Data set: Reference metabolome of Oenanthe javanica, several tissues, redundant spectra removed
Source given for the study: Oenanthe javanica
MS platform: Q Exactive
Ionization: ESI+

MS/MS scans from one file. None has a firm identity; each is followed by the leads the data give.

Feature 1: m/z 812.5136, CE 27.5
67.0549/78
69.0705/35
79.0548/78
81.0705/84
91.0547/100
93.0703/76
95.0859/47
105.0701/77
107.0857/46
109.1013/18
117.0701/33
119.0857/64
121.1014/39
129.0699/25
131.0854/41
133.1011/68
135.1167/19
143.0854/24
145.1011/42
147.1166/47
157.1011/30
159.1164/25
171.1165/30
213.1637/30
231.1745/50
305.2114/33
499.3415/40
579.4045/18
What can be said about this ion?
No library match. No confident formula. Small ions: 171.1165 C13H15+, 157.1011 C12H13+, 147.1166 C11H15+, 145.1011 C11H13+, 143.0854 C11H11+, 135.1167 C10H15+, 133.1011 C10H13+, 131.0854 C10H11+, 129.0699 C10H9+, 121.1014 C9H13+, 119.0857 C9H11+, 117.0701 C9H9+, 109.1013 C8H13+, 107.0857 C8H11+, 105.0701 C8H9+, 95.0859 C7H11+, 93.0703 C7H9+, 91.0547 C7H7+, 81.0705 C6H9+, 79.0548 C6H7+. Possible markers: 91.0547 (benzyl or tropylium).

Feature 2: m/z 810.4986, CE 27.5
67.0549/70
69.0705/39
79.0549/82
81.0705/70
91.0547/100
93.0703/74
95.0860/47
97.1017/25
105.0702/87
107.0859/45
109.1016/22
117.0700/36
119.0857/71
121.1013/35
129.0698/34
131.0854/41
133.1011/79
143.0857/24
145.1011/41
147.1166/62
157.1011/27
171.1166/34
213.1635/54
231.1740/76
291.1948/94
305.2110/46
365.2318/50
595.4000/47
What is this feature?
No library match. No confident formula. Small ions: 171.1166 C13H15+, 157.1011 C12H13+, 147.1166 C11H15+, 145.1011 C11H13+, 143.0857 C11H11+, 133.1011 C10H13+, 131.0854 C10H11+, 129.0698 C10H9+, 121.1013 C9H13+, 119.0857 C9H11+, 117.0700 C9H9+, 109.1016 C8H13+, 107.0859 C8H11+, 105.0702 C8H9+, 97.1017 C7H13+, 95.0860 C7H11+, 93.0703 C7H9+, 91.0547 C7H7+. Possible markers: 91.0547 (benzyl or tropylium).

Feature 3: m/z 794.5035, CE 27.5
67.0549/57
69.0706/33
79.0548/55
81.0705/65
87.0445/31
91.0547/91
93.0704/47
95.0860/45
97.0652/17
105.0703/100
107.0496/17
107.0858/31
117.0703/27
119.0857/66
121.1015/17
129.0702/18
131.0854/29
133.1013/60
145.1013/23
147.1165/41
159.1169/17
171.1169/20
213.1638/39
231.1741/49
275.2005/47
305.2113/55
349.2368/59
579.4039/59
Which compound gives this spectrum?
Tentative composition C43H72NO12+.
Peak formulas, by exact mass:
  m/z 67.0549 C5H7+
  m/z 69.0706 C5H9+
  m/z 79.0548 C6H7+
  m/z 81.0705 C6H9+
  m/z 87.0445 C4H7O2+
  m/z 91.0547 C7H7+
  m/z 93.0704 C7H9+
  m/z 95.0860 C7H11+
  m/z 97.0652 C6H9O+
  m/z 105.0703 C8H9+
  m/z 107.0496 C7H7O+
  m/z 107.0858 C8H11+
  m/z 117.0703 C9H9+
  m/z 119.0857 C9H11+
  m/z 121.1015 C9H13+
  m/z 129.0702 C10H9+
  m/z 131.0854 C10H11+
  m/z 133.1013 C10H13+
  m/z 145.1013 C11H13+
  m/z 147.1165 C11H15+
  m/z 159.1169 C12H15+
  m/z 171.1169 C13H15+
  m/z 213.1638 C16H21+
  m/z 231.1741 C16H23O+
  m/z 275.2005 C18H27O2+
  m/z 305.2113 C19H29O3+
  m/z 349.2368 C21H33O4+

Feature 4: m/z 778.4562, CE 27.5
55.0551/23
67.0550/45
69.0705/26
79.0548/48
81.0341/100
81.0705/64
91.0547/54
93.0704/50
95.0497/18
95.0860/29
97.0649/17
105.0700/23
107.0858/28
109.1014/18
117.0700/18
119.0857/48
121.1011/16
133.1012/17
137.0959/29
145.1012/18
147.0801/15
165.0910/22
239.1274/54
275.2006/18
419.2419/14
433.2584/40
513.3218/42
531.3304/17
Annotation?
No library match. No confident formula. Small ions: 147.0801 C10H11O+, 145.1012 C11H13+, 137.0959 C9H13O+, 133.1012 C10H13+, 121.1011 C9H13+, 119.0857 C9H11+, 117.0700 C9H9+, 109.1014 C8H13+, 107.0858 C8H11+, 105.0700 C8H9+, 97.0649 C6H9O+, 95.0860 C7H11+, 95.0497 C6H7O+, 93.0704 C7H9+, 91.0547 C7H7+, 81.0705 C6H9+, 81.0341 C5H5O+, 79.0548 C6H7+. Possible markers: 91.0547 (benzyl or tropylium).

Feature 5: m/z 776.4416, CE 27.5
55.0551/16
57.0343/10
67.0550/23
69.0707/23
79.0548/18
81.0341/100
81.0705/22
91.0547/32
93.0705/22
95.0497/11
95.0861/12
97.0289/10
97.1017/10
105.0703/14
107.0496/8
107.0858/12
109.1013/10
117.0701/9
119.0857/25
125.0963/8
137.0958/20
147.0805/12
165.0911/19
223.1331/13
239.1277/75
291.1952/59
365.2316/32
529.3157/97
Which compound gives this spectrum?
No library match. No confident formula. Small ions: 137.0958 C9H13O+, 125.0963 C8H13O+, 119.0857 C9H11+, 117.0701 C9H9+, 109.1013 C8H13+, 107.0858 C8H11+, 107.0496 C7H7O+, 105.0703 C8H9+, 97.1017 C7H13+, 97.0289 C5H5O2+, 95.0861 C7H11+, 95.0497 C6H7O+, 93.0705 C7H9+, 91.0547 C7H7+, 81.0705 C6H9+, 81.0341 C5H5O+, 79.0548 C6H7+. Possible markers: 91.0547 (benzyl or tropylium).

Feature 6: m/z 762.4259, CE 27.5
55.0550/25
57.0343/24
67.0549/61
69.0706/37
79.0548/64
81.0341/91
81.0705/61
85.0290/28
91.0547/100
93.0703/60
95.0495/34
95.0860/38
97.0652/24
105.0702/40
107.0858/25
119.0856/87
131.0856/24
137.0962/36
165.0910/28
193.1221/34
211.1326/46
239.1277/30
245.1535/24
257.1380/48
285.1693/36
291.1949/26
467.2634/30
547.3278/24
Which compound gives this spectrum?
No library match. No confident formula. Small ions: 137.0962 C9H13O+, 131.0856 C10H11+, 119.0856 C9H11+, 107.0858 C8H11+, 105.0702 C8H9+, 97.0652 C6H9O+, 95.0860 C7H11+, 95.0495 C6H7O+, 93.0703 C7H9+, 91.0547 C7H7+, 85.0290 C4H5O2+, 81.0705 C6H9+, 81.0341 C5H5O+, 79.0548 C6H7+. Possible markers: 91.0547 (benzyl or tropylium).

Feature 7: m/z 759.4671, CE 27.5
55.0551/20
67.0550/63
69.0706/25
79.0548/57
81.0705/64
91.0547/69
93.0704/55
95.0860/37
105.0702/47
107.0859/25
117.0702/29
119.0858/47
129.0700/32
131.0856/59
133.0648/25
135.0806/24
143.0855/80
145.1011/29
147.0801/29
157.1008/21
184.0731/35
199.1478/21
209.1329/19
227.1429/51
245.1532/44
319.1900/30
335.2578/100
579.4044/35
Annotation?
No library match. No confident formula. Precursor loses C6H12O6 to 579.4044. Small ions: 147.0801 C10H11O+, 145.1011 C11H13+, 143.0855 C11H11+, 135.0806 C9H11O+, 131.0856 C10H11+, 129.0700 C10H9+, 119.0858 C9H11+, 117.0702 C9H9+, 107.0859 C8H11+, 105.0702 C8H9+, 95.0860 C7H11+, 93.0704 C7H9+, 91.0547 C7H7+, 81.0705 C6H9+, 79.0548 C6H7+. Possible markers: 91.0547 (benzyl or tropylium).

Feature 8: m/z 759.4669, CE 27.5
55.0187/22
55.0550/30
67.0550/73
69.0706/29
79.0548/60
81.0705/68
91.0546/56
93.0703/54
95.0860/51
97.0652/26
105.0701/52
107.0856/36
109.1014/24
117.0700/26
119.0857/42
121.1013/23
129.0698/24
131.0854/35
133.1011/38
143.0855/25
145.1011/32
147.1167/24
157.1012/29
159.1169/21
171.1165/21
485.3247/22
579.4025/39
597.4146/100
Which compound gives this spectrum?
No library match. No confident formula. Precursor loses C6H10O5 to 597.4146. Small ions: 159.1169 C12H15+, 157.1012 C12H13+, 147.1167 C11H15+, 145.1011 C11H13+, 143.0855 C11H11+, 133.1011 C10H13+, 131.0854 C10H11+, 129.0698 C10H9+, 121.1013 C9H13+, 119.0857 C9H11+, 117.0700 C9H9+, 109.1014 C8H13+, 107.0856 C8H11+, 105.0701 C8H9+, 97.0652 C6H9O+, 95.0860 C7H11+, 93.0703 C7H9+, 91.0546 C7H7+, 81.0705 C6H9+, 79.0548 C6H7+. Possible markers: 91.0546 (benzyl or tropylium).

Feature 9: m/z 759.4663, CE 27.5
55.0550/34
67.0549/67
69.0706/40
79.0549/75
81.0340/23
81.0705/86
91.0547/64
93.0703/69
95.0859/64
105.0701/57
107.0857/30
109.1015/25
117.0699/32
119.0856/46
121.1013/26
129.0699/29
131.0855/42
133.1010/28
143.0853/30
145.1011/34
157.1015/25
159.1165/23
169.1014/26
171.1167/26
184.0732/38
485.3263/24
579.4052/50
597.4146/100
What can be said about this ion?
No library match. No confident formula. Precursor loses C6H10O5 to 597.4146, C6H12O6 to 579.4052. Small ions: 171.1167 C13H15+, 169.1014 C13H13+, 157.1015 C12H13+, 145.1011 C11H13+, 143.0853 C11H11+, 133.1010 C10H13+, 131.0855 C10H11+, 129.0699 C10H9+, 121.1013 C9H13+, 119.0856 C9H11+, 117.0699 C9H9+, 109.1015 C8H13+, 107.0857 C8H11+, 105.0701 C8H9+, 95.0859 C7H11+, 93.0703 C7H9+, 91.0547 C7H7+, 81.0705 C6H9+, 81.0340 C5H5O+. Possible markers: 91.0547 (benzyl or tropylium).

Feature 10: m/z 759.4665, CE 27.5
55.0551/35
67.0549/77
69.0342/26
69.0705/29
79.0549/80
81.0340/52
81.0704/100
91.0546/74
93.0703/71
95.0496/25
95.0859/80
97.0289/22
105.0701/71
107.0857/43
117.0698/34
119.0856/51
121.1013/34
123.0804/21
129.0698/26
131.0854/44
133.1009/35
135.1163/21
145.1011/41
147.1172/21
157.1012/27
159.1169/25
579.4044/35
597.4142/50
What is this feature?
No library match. No confident formula. Precursor loses C6H10O5 to 597.4142, C6H12O6 to 579.4044. Small ions: 159.1169 C12H15+, 157.1012 C12H13+, 147.1172 C11H15+, 145.1011 C11H13+, 133.1009 C10H13+, 131.0854 C10H11+, 129.0698 C10H9+, 123.0804 C8H11O+, 121.1013 C9H13+, 119.0856 C9H11+, 117.0698 C9H9+, 107.0857 C8H11+, 105.0701 C8H9+, 97.0289 C5H5O2+, 95.0859 C7H11+, 95.0496 C6H7O+, 93.0703 C7H9+, 91.0546 C7H7+, 81.0704 C6H9+, 81.0340 C5H5O+, 69.0705 C5H9+. Possible markers: 91.0546 (benzyl or tropylium).

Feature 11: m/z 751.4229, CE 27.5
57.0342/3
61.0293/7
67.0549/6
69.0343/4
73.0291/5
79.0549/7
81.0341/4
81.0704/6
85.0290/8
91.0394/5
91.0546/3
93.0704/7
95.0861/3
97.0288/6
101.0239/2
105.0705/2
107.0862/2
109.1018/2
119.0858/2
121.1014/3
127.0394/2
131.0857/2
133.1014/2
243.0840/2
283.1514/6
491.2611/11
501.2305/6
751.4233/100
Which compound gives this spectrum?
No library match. Candidate ion formulas, none certain: C38H64NaO13+ (score 0.22, explains 70%). Small ions: 133.1014 C10H13+, 131.0857 C10H11+, 127.0394 C6H7O3+, 121.1014 C9H13+, 119.0858 C9H11+, 109.1018 C8H13+, 107.0862 C8H11+, 105.0705 C8H9+, 101.0239 C4H5O3+, 97.0288 C5H5O2+, 95.0861 C7H11+, 93.0704 C7H9+, 91.0546 C7H7+, 91.0394 C3H7O3+, 85.0290 C4H5O2+, 81.0704 C6H9+, 81.0341 C5H5O+. Possible markers: 91.0546 (benzyl or tropylium).

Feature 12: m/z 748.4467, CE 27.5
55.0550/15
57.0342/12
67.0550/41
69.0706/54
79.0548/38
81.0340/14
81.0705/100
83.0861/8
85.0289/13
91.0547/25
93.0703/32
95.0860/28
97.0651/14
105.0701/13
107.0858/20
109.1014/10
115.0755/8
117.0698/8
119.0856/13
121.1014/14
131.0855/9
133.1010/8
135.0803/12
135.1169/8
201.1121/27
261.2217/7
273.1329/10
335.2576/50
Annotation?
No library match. No confident formula. Small ions: 135.1169 C10H15+, 135.0803 C9H11O+, 133.1010 C10H13+, 131.0855 C10H11+, 121.1014 C9H13+, 119.0856 C9H11+, 117.0698 C9H9+, 115.0755 C6H11O2+, 109.1014 C8H13+, 107.0858 C8H11+, 105.0701 C8H9+, 97.0651 C6H9O+, 95.0860 C7H11+, 93.0703 C7H9+, 91.0547 C7H7+, 85.0289 C4H5O2+, 83.0861 C6H11+, 81.0705 C6H9+, 81.0340 C5H5O+, 79.0548 C6H7+. Possible markers: 91.0547 (benzyl or tropylium).

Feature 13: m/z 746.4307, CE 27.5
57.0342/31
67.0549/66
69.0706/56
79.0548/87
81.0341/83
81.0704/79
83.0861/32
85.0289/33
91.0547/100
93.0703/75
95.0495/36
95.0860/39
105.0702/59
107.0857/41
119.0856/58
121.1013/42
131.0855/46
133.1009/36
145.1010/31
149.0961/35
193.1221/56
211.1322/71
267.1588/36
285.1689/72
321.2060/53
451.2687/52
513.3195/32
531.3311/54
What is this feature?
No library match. No confident formula. Small ions: 149.0961 C10H13O+, 145.1010 C11H13+, 133.1009 C10H13+, 131.0855 C10H11+, 121.1013 C9H13+, 119.0856 C9H11+, 107.0857 C8H11+, 105.0702 C8H9+, 95.0860 C7H11+, 95.0495 C6H7O+, 93.0703 C7H9+, 91.0547 C7H7+, 85.0289 C4H5O2+, 83.0861 C6H11+, 81.0704 C6H9+, 81.0341 C5H5O+, 79.0548 C6H7+. Possible markers: 91.0547 (benzyl or tropylium).

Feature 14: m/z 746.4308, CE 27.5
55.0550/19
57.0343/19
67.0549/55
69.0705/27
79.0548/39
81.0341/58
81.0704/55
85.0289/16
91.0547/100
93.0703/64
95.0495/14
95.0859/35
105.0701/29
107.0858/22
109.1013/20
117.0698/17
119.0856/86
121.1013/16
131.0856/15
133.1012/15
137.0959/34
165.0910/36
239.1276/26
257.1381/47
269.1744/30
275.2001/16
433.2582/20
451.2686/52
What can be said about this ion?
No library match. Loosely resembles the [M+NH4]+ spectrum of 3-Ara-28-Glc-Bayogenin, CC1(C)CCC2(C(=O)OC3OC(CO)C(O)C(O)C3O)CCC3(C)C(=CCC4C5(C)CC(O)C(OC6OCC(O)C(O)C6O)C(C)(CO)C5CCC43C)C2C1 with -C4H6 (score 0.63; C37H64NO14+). Candidate ion formulas, none certain: C37H64NO14+ (score 0.48, explains 87%). Small ions: 137.0959 C9H13O+, 133.1012 C10H13+, 131.0856 C10H11+, 121.1013 C9H13+, 119.0856 C9H11+, 117.0698 C9H9+, 109.1013 C8H13+, 107.0858 C8H11+, 105.0701 C8H9+, 95.0859 C7H11+, 95.0495 C6H7O+, 93.0703 C7H9+, 91.0547 C7H7+, 85.0289 C4H5O2+, 81.0704 C6H9+, 81.0341 C5H5O+, 79.0548 C6H7+. Possible markers: 91.0547 (benzyl or tropylium).

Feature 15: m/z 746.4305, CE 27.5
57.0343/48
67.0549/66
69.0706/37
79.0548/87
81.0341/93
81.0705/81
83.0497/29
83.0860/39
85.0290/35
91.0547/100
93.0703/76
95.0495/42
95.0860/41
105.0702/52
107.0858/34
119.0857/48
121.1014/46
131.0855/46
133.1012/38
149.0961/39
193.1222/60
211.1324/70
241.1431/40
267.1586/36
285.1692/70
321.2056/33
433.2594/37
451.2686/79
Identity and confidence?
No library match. Candidate ion formulas, none certain: C37H64NO14+ (score 0.40, explains 85%). Small ions: 149.0961 C10H13O+, 133.1012 C10H13+, 131.0855 C10H11+, 121.1014 C9H13+, 119.0857 C9H11+, 107.0858 C8H11+, 105.0702 C8H9+, 95.0860 C7H11+, 95.0495 C6H7O+, 93.0703 C7H9+, 91.0547 C7H7+, 85.0290 C4H5O2+, 83.0860 C6H11+, 83.0497 C5H7O+, 81.0705 C6H9+, 81.0341 C5H5O+, 79.0548 C6H7+. Possible markers: 91.0547 (benzyl or tropylium).

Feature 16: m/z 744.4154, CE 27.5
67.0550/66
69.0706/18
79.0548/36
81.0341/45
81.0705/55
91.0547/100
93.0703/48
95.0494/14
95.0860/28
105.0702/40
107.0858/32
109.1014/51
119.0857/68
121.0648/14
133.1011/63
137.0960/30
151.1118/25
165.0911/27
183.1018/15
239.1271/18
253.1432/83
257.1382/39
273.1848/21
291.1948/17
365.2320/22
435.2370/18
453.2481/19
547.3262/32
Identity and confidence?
Tentative composition C37H62NO14+.
Peak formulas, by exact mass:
  m/z 67.0550 C5H7+
  m/z 69.0706 C5H9+
  m/z 79.0548 C6H7+
  m/z 81.0341 C5H5O+
  m/z 81.0705 C6H9+
  m/z 91.0547 C7H7+
  m/z 93.0703 C7H9+
  m/z 95.0494 C6H7O+
  m/z 95.0860 C7H11+
  m/z 105.0702 C8H9+
  m/z 107.0858 C8H11+
  m/z 109.1014 C8H13+
  m/z 119.0857 C9H11+
  m/z 121.0648 C8H9O+
  m/z 133.1011 C10H13+
  m/z 137.0960 C9H13O+
  m/z 151.1118 C10H15O+
  m/z 165.0911 C10H13O2+
  m/z 183.1018 C10H15O3+
  m/z 239.1271 C13H19O4+
  m/z 253.1432 C14H21O4+
  m/z 257.1382 C13H21O5+
  m/z 273.1848 C18H25O2+
  m/z 365.2320 C21H33O5+
  m/z 435.2370 C24H35O7+
  m/z 453.2481 C24H37O8+
  m/z 547.3262 C31H47O8+ (C6H15NO6 lost)

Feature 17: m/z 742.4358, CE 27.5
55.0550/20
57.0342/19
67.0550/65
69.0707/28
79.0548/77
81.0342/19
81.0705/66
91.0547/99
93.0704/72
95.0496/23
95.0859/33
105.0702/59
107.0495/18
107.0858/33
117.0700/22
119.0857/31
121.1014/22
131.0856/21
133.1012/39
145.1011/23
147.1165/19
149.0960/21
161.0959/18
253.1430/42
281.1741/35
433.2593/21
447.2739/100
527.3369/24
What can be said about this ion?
C38H64NO13+; most likely C38H60O13 as [M+NH4]+. No structure assigned.
Peak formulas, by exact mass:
  m/z 55.0550 C4H7+
  m/z 57.0342 C3H5O+
  m/z 67.0550 C5H7+
  m/z 69.0707 C5H9+
  m/z 79.0548 C6H7+
  m/z 81.0342 C5H5O+
  m/z 81.0705 C6H9+
  m/z 91.0547 C7H7+
  m/z 93.0704 C7H9+
  m/z 95.0496 C6H7O+
  m/z 95.0859 C7H11+
  m/z 105.0702 C8H9+
  m/z 107.0495 C7H7O+
  m/z 107.0858 C8H11+
  m/z 117.0700 C9H9+
  m/z 119.0857 C9H11+
  m/z 121.1014 C9H13+
  m/z 131.0856 C10H11+
  m/z 133.1012 C10H13+
  m/z 145.1011 C11H13+
  m/z 147.1165 C11H15+
  m/z 149.0960 C10H13O+
  m/z 161.0959 C11H13O+
  m/z 253.1430 C14H21O4+
  m/z 433.2593 C25H37O6+
  m/z 447.2739 C26H39O6+

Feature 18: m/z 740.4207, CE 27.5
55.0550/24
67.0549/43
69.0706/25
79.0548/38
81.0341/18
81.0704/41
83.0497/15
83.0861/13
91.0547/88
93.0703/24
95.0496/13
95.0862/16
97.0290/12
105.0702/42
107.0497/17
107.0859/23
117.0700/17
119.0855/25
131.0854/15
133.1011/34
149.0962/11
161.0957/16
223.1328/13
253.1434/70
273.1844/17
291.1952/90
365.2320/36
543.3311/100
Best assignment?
C38H62NO13+; most likely C38H58O13 as [M+NH4]+. No structure assigned.
Peak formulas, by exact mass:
  m/z 55.0550 C4H7+
  m/z 67.0549 C5H7+
  m/z 69.0706 C5H9+
  m/z 79.0548 C6H7+
  m/z 81.0341 C5H5O+
  m/z 81.0704 C6H9+
  m/z 83.0497 C5H7O+
  m/z 83.0861 C6H11+
  m/z 91.0547 C7H7+
  m/z 93.0703 C7H9+
  m/z 95.0496 C6H7O+
  m/z 95.0862 C7H11+
  m/z 97.0290 C5H5O2+
  m/z 105.0702 C8H9+
  m/z 107.0497 C7H7O+
  m/z 107.0859 C8H11+
  m/z 117.0700 C9H9+
  m/z 119.0855 C9H11+
  m/z 131.0854 C10H11+
  m/z 133.1011 C10H13+
  m/z 149.0962 C10H13O+
  m/z 161.0957 C11H13O+
  m/z 223.1328 C13H19O3+
  m/z 253.1434 C14H21O4+
  m/z 273.1844 C18H25O2+
  m/z 291.1952 C18H27O3+
  m/z 365.2320 C21H33O5+
  m/z 543.3311 C32H47O7+ (C6H15NO6 lost)

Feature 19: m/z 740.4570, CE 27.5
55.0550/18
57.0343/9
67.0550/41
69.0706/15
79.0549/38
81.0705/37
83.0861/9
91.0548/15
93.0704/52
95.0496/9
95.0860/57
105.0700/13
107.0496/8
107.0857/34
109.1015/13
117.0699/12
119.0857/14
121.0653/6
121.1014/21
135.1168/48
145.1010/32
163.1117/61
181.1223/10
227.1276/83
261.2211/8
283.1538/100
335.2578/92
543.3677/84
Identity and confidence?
Tentative composition C39H66NO12+.
Peak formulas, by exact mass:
  m/z 55.0550 C4H7+
  m/z 57.0343 C3H5O+
  m/z 67.0550 C5H7+
  m/z 69.0706 C5H9+
  m/z 79.0549 C6H7+
  m/z 81.0705 C6H9+
  m/z 83.0861 C6H11+
  m/z 91.0548 C7H7+
  m/z 93.0704 C7H9+
  m/z 95.0496 C6H7O+
  m/z 95.0860 C7H11+
  m/z 105.0700 C8H9+
  m/z 107.0496 C7H7O+
  m/z 107.0857 C8H11+
  m/z 109.1015 C8H13+
  m/z 117.0699 C9H9+
  m/z 119.0857 C9H11+
  m/z 121.0653 C8H9O+
  m/z 121.1014 C9H13+
  m/z 135.1168 C10H15+
  m/z 145.1010 C11H13+
  m/z 163.1117 C11H15O+
  m/z 181.1223 C11H17O2+
  m/z 227.1276 C12H19O4+
  m/z 261.2211 C18H29O+
  m/z 283.1538 C15H23O5+
  m/z 335.2578 C21H35O3+
  m/z 543.3677 C33H51O6+ (C6H15NO6 lost)
